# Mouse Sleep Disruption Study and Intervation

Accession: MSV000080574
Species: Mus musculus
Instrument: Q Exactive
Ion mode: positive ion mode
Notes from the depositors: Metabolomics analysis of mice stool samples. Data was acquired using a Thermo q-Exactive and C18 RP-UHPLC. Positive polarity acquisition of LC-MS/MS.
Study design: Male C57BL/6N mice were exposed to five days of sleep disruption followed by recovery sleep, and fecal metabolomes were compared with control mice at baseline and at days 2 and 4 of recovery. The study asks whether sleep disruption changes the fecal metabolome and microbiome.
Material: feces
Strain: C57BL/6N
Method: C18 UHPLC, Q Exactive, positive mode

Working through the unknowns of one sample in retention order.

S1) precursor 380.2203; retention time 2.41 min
70.0655 204 (C4H8N+); 72.0812 186 (C4H10N+); 74.0604 151 (C3H8NO+); 86.0966 1000 (C5H12N+); 120.0445 300 (C7H6NO+); 120.0809 211; 166.0865 143 (C9H12NO2+); 187.1442 462 (C9H19N2O2+); 215.1395 260 (C10H19N2O3+); 267.1338 150 (C13H19N2O4+)
Interpretation: [M+H]+ of C19H29N3O5; a weak lead is Thr-Ile-Phe, CCC(C)C(NC(=O)C(N)C(C)O)C(=O)NC(Cc1ccccc1)C(=O)O or something close to it. Class: Polypeptides. (p = 0.52).
Possible structures for C19H29N3O5 [M+H]+ (probability): Ile-Thr-Phe, CCC(C)C(N)C(=O)NC(C(=O)NC(Cc1ccccc1)C(=O)O)C(C)O (0.30); Leu-Thr-Phe, CC(C)CC(N)C(=O)NC(C(=O)NC(Cc1ccccc1)C(=O)O)C(C)O (0.08); Thr-Ile-Phe, CCC(C)C(NC(=O)C(N)C(C)O)C(=O)NC(Cc1ccccc1)C(=O)O (0.03); something else (0.59)

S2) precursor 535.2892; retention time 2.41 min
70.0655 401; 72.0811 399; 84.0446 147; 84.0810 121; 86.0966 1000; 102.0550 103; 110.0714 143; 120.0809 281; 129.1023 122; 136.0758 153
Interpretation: Small ions: 102.0550 C4H8NO2+, 86.0966 C5H12N+, 84.0810 C5H10N+, 84.0446 C4H6NO+, 72.0811 C4H10N+, 70.0655 C4H8N+. Often a marker: 86.0966 (leucine or isoleucine immonium), 70.0655 (proline immonium); isomers are possible.

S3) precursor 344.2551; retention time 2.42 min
72.0811 515 (C4H10N+); 86.0966 1000 (C5H12N+); 87.0998 51; 185.1649 714 (C10H21N2O+); 186.1684 77; 199.1805 73 (C11H23N2O+); 213.1599 321 (C11H21N2O2+); 214.1632 39; 231.1704 37; 245.1860 84 (C12H25N2O3+)
Interpretation: [M+H]+ of C17H33N3O4; a weak lead is Val-Leu-Ile, CCC(C)C(NC(=O)C(CC(C)C)NC(=O)C(N)C(C)C)C(=O)O or something close to it. (p = 0.52).
Possible structures for C17H33N3O4 [M+H]+ (probability): Val-Ile-Ile, CCC(C)C(NC(=O)C(NC(=O)C(N)C(C)C)C(C)CC)C(=O)O (0.06); Val-Ile-Leu, CCC(C)C(NC(=O)C(N)C(C)C)C(=O)NC(CC(C)C)C(=O)O (0.04); Val-Leu-Ile, CCC(C)C(NC(=O)C(CC(C)C)NC(=O)C(N)C(C)C)C(=O)O (0.03); something else (0.87)

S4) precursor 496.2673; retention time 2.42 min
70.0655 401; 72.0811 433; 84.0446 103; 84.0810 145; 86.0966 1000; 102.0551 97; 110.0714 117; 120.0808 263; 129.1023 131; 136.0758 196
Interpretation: Small ions: 102.0551 C4H8NO2+, 86.0966 C5H12N+, 84.0810 C5H10N+, 84.0446 C4H6NO+, 72.0811 C4H10N+, 70.0655 C4H8N+. Often a marker: 86.0966 (leucine or isoleucine immonium), 70.0655 (proline immonium); isomers are possible.

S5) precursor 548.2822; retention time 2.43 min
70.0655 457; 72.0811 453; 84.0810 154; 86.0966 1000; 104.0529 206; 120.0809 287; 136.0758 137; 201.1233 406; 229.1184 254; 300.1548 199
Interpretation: Small ions: 86.0966 C5H12N+, 84.0810 C5H10N+, 72.0811 C4H10N+, 70.0655 C4H8N+. Often a marker: 86.0966 (leucine or isoleucine immonium), 84.0810 (lysine or pipecolate immonium), 70.0655 (proline immonium); isomers are possible. Ranked ion formulas (unconfirmed): C24H42N3O11+ 0.34.

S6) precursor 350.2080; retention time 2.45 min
70.0655 71 (C4H8N+); 72.0811 45 (C4H10N+); 86.0966 1000 (C5H12N+); 87.0998 51; 120.0809 245; 157.1338 807 (C8H17N2O+); 158.1374 68; 166.0865 258 (C9H12NO2+); 185.1286 324 (C9H17N2O2+); 237.1235 76 (C12H17N2O3+)
Interpretation: Likely Ile-Ala-Phe, CCC(C)C(N)C(=O)NC(C)C(=O)NC(Cc1ccccc1)C(=O)O or a close isomer (C18H27N3O4, [M+H]+). (p = 0.72).
Possible structures for C18H27N3O4 [M+H]+ (probability): Ile-Ala-Phe, CCC(C)C(N)C(=O)NC(C)C(=O)NC(Cc1ccccc1)C(=O)O (0.72); Leu-Ala-Phe, CC(C)CC(N)C(=O)NC(C)C(=O)NC(Cc1ccccc1)C(=O)O (0.06); something else (0.22)

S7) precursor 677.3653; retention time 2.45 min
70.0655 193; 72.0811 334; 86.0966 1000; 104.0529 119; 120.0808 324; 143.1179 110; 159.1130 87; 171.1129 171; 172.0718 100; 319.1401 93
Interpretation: Small ions: 86.0966 C5H12N+, 72.0811 C4H10N+, 70.0655 C4H8N+. Often a marker: 86.0966 (leucine or isoleucine immonium), 70.0655 (proline immonium); isomers are possible.

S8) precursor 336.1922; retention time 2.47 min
70.0655 97 (C4H8N+); 72.0811 78 (C4H10N+); 75.0556 139 (C2H7N2O+); 86.0966 406 (C5H12N+); 120.0809 325; 143.1180 1000 (C7H15N2O+); 144.1217 72; 166.0864 262 (C9H12NO2+); 171.1130 163 (C8H15N2O2+); 204.1245 29
Interpretation: [M+H]+ of C17H25N3O4; a weak lead is Gly-Leu-Phe, CC(C)CC(NC(=O)CN)C(=O)NC(Cc1ccccc1)C(=O)O or something close to it. (p = 0.52).
Possible structures for C17H25N3O4 [M+H]+ (probability): Gly-Ile-Phe, CCC(C)C(NC(=O)CN)C(=O)NC(Cc1ccccc1)C(=O)O (0.22); Gly-Leu-Phe, CC(C)CC(NC(=O)CN)C(=O)NC(Cc1ccccc1)C(=O)O (0.19); something else (0.59)

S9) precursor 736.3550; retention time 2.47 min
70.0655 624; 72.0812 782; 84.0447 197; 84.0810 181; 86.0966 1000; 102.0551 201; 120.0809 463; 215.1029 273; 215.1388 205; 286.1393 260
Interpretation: Small ions: 102.0551 C4H8NO2+, 86.0966 C5H12N+, 84.0810 C5H10N+, 84.0447 C4H6NO+, 72.0812 C4H10N+, 70.0655 C4H8N+. Often a marker: 86.0966 (leucine or isoleucine immonium), 84.0810 (lysine or pipecolate immonium), 84.0447 (glutamate or glutamine fragment); isomers are possible.

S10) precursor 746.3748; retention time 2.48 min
70.0655 975 (C4H8N+); 72.0811 1000 (C4H10N+); 86.0966 862 (C5H12N+); 129.1023 418; 171.1130 217 (C8H15N2O2+); 201.1234 224 (C9H17N2O3+); 215.1394 252 (C10H19N2O3+); 225.1235 260 (C11H17N2O3+); 247.1112 832; 348.1591 248
Interpretation: Tentative composition C32H56N7O11S+. (p = 0.52)

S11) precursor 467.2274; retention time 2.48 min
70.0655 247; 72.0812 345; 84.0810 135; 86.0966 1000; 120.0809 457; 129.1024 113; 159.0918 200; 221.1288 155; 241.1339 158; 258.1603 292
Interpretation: Small ions: 159.0918 C10H11N2+, 86.0966 C5H12N+, 84.0810 C5H10N+, 72.0812 C4H10N+, 70.0655 C4H8N+. Often a marker: 159.0918 (tryptophan immonium), 86.0966 (leucine or isoleucine immonium), 70.0655 (proline immonium); isomers are possible.

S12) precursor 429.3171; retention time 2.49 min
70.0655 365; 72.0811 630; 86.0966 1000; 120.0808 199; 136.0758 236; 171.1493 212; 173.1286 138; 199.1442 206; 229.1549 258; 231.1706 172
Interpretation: Small ions: 86.0966 C5H12N+, 72.0811 C4H10N+, 70.0655 C4H8N+. Often a marker: 86.0966 (leucine or isoleucine immonium), 70.0655 (proline immonium); isomers are possible.

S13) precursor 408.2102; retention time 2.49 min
70.0655 102 (C4H8N+); 86.0966 1000 (C5H12N+); 120.0808 566; 132.1020 112 (C6H14NO2+); 136.0758 322 (C8H10NO+); 166.0864 474 (C9H12NO2+); 197.1285 219 (C10H17N2O2+); 215.1393 414 (C10H19N2O3+); 243.1338 119 (C11H19N2O4+); 249.1597 149 (C14H21N2O2+)
Interpretation: [M+H]+ of C20H29N3O6; a weak lead is Glu-Ile-Phe, CCC(C)C(NC(=O)C(N)CCC(=O)O)C(=O)NC(Cc1ccccc1)C(=O)O or something close to it. Class: Polypeptides. (p = 0.53).
Possible structures for C20H29N3O6 [M+H]+ (probability): Glu-Leu-Phe, CC(C)CC(NC(=O)C(N)CCC(=O)O)C(=O)NC(Cc1ccccc1)C(=O)O (0.30); Glu-Ile-Phe, CCC(C)C(NC(=O)C(N)CCC(=O)O)C(=O)NC(Cc1ccccc1)C(=O)O (0.28); something else (0.42)

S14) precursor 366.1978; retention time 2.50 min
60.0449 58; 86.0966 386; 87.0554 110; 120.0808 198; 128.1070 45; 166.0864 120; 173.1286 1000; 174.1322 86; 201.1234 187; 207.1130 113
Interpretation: Small ions: 87.0554 C3H7N2O+, 86.0966 C5H12N+, 60.0449 C2H6NO+. Often a marker: 86.0966 (leucine or isoleucine immonium); isomers are possible.

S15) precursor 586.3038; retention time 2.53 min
70.0655 676 (C4H8N+); 72.0811 304 (C4H10N+); 86.0966 1000 (C5H12N+); 102.0550 206 (C4H8NO2+); 120.0808 131; 129.1023 139; 173.0558 143 (C6H9N2O4+); 229.1548 244 (C11H21N2O3+); 244.0926 201 (C9H14N3O5+); 342.1303 146 (C14H20N3O7+)
Interpretation: [M+H]+ of C26H43N5O10; a weak lead is CCC(C)C(NC(=O)C(CC(=O)O)NC(=O)C(NC(=O)C1CCCN1C(=O)C(N)CCC(=O)O)C(C)CC)C(=O)O or something close to it. (p = 0.52)

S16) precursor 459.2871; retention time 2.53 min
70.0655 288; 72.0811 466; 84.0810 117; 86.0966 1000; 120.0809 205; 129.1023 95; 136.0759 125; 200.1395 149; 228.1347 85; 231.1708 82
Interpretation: Small ions: 136.0759 C8H10NO+, 86.0966 C5H12N+, 84.0810 C5H10N+, 72.0811 C4H10N+, 70.0655 C4H8N+. Often a marker: 86.0966 (leucine or isoleucine immonium), 70.0655 (proline immonium); isomers are possible.

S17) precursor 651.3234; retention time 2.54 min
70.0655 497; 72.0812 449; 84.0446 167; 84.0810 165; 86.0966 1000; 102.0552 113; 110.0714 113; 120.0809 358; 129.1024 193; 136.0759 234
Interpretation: Small ions: 136.0759 C8H10NO+, 102.0552 C4H8NO2+, 86.0966 C5H12N+, 84.0810 C5H10N+, 84.0446 C4H6NO+, 72.0812 C4H10N+, 70.0655 C4H8N+. Often a marker: 136.0759 (tyrosine immonium), 86.0966 (leucine or isoleucine immonium), 84.0810 (lysine or pipecolate immonium); isomers are possible.

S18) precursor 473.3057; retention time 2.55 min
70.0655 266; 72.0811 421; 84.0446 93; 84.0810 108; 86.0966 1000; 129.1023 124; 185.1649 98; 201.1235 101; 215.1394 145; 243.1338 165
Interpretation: Small ions: 86.0966 C5H12N+, 84.0810 C5H10N+, 84.0446 C4H6NO+, 72.0811 C4H10N+, 70.0655 C4H8N+. Often a marker: 86.0966 (leucine or isoleucine immonium), 70.0655 (proline immonium); isomers are possible.

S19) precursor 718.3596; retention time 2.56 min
70.0655 563 (C4H8N+); 72.0811 528 (C4H10N+); 84.0810 142 (C5H10N+); 86.0966 1000 (C5H12N+); 102.0551 152 (C4H8NO2+); 120.0809 174; 136.0758 236 (C8H10NO+); 185.1651 203 (C10H21N2O+); 229.1191 141; 229.1546 206 (C11H21N2O3+)
Interpretation: Tentative composition C30H52N7O13+. This spectrum alone may not be enough to confirm it. (p = 0.59)

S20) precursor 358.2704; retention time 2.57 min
69.0703 23; 70.0655 39; 72.0811 24; 86.0966 1000 (C5H12N+); 87.0999 51; 180.0658 26; 199.1806 416 (C11H23N2O+); 200.1841 55; 227.1757 155 (C12H23N2O2+); 245.1862 45 (C12H25N2O3+)
Interpretation: C18H36N3O4+; most likely C18H35N3O4 as [M+H]+. No structure assigned. (p = 0.99).
Possible structures for C18H35N3O4 [M+H]+ (probability): Leu-leu-leu, CC(C)CC(N)C(=O)NC(CC(C)C)C(=O)NC(CC(C)C)C(=O)O (0.15); Ile-Ile-Ile, CCC(C)C(N)C(=O)NC(C(=O)NC(C(=O)O)C(C)CC)C(C)CC (0.04); something else (0.81)

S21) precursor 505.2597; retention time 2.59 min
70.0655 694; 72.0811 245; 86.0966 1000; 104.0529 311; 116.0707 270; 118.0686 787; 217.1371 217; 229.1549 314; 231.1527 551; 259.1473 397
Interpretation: Small ions: 116.0707 C5H10NO2+, 86.0966 C5H12N+, 72.0811 C4H10N+, 70.0655 C4H8N+. Often a marker: 86.0966 (leucine or isoleucine immonium), 70.0655 (proline immonium); isomers are possible.

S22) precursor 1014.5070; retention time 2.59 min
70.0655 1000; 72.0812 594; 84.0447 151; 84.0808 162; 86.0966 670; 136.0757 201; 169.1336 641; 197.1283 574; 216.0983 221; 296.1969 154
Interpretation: Small ions: 86.0966 C5H12N+, 84.0808 C5H10N+, 84.0447 C4H6NO+, 72.0812 C4H10N+, 70.0655 C4H8N+. Often a marker: 86.0966 (leucine or isoleucine immonium), 84.0808 (lysine or pipecolate immonium), 84.0447 (glutamate or glutamine fragment); isomers are possible.

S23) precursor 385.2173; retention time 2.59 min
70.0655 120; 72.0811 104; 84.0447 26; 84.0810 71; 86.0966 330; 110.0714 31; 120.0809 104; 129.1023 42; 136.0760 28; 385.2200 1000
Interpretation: Small ions: 136.0760 C8H10NO+, 110.0714 C5H8N3+, 86.0966 C5H12N+, 84.0810 C5H10N+, 84.0447 C4H6NO+, 72.0811 C4H10N+, 70.0655 C4H8N+. Often a marker: 86.0966 (leucine or isoleucine immonium), 84.0810 (lysine or pipecolate immonium), 70.0655 (proline immonium); isomers are possible.

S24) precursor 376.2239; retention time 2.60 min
70.0655 1000 (C4H8N+); 86.0966 415 (C5H12N+); 104.0529 134; 120.0808 135; 172.1156 123; 183.1493 125 (C10H19N2O+); 217.1367 324; 229.1548 114 (C11H21N2O3+); 245.1310 107; 263.1390 483 (C14H19N2O3+)
Interpretation: C20H30N3O4+; most likely C20H29N3O4 as [M+H]+. No structure assigned. (p = 0.76)

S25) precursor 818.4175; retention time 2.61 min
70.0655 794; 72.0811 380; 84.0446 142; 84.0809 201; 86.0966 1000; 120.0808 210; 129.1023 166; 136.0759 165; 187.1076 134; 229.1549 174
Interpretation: Small ions: 136.0759 C8H10NO+, 86.0966 C5H12N+, 84.0809 C5H10N+, 84.0446 C4H6NO+, 72.0811 C4H10N+, 70.0655 C4H8N+. Often a marker: 136.0759 (tyrosine immonium), 86.0966 (leucine or isoleucine immonium), 84.0809 (lysine or pipecolate immonium); isomers are possible.

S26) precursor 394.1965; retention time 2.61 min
70.0655 126 (C4H8N+); 72.0811 121 (C4H10N+); 86.0966 619 (C5H12N+); 120.0809 277; 141.1023 65 (C7H13N2O+); 166.0865 171 (C9H12NO2+); 183.1131 88 (C9H15N2O2+); 201.1234 1000 (C9H17N2O3+); 202.1269 86; 229.1185 157 (C10H17N2O4+)
Interpretation: [M+H]+ of C19H27N3O6; a weak lead is Asp-Ile-Phe, CCC(C)C(NC(=O)C(N)CC(=O)O)C(=O)NC(Cc1ccccc1)C(=O)O or something close to it. (p = 0.51).
Possible structures for C19H27N3O6 [M+H]+ (probability): Asp-Ile-Phe, CCC(C)C(NC(=O)C(N)CC(=O)O)C(=O)NC(Cc1ccccc1)C(=O)O (0.51); Asp-Leu-Phe, CC(C)CC(NC(=O)C(N)CC(=O)O)C(=O)NC(Cc1ccccc1)C(=O)O (0.07); something else (0.42)

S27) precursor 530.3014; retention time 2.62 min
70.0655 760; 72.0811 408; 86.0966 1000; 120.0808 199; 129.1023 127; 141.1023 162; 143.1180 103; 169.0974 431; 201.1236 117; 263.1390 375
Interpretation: Small ions: 86.0966 C5H12N+, 72.0811 C4H10N+, 70.0655 C4H8N+. Often a marker: 86.0966 (leucine or isoleucine immonium), 70.0655 (proline immonium); isomers are possible. Ranked ion formulas (unconfirmed): C32H40N3O4+ 0.16.

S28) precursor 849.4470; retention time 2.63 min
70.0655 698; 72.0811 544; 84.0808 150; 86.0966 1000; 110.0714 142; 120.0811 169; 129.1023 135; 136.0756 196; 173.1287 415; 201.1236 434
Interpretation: Small ions: 86.0966 C5H12N+, 84.0808 C5H10N+, 72.0811 C4H10N+, 70.0655 C4H8N+. Often a marker: 86.0966 (leucine or isoleucine immonium), 84.0808 (lysine or pipecolate immonium), 70.0655 (proline immonium); isomers are possible.

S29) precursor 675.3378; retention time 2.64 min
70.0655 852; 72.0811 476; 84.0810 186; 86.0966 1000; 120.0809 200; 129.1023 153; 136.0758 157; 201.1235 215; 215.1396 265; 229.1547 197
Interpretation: Small ions: 86.0966 C5H12N+, 84.0810 C5H10N+, 72.0811 C4H10N+, 70.0655 C4H8N+. Often a marker: 86.0966 (leucine or isoleucine immonium), 84.0810 (lysine or pipecolate immonium), 70.0655 (proline immonium); isomers are possible.

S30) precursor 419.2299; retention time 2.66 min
70.0655 460 (C4H8N+); 72.0812 400 (C4H10N+); 86.0966 1000 (C5H12N+); 104.0530 177; 120.0809 261; 129.0659 240 (C5H9N2O2+); 132.0809 166 (C9H10N+); 143.1181 261 (C7H15N2O+); 260.1395 249 (C14H18N3O2+); 288.1344 170 (C15H18N3O3+)
Interpretation: [M+H]+ of C21H30N4O5; a weak lead is CCC(C)C(NC(=O)C(Cc1c[nH]c2ccccc12)NC(=O)C(N)C(C)O)C(=O)O or something close to it. This scan alone may not settle the call. (p = 0.51)
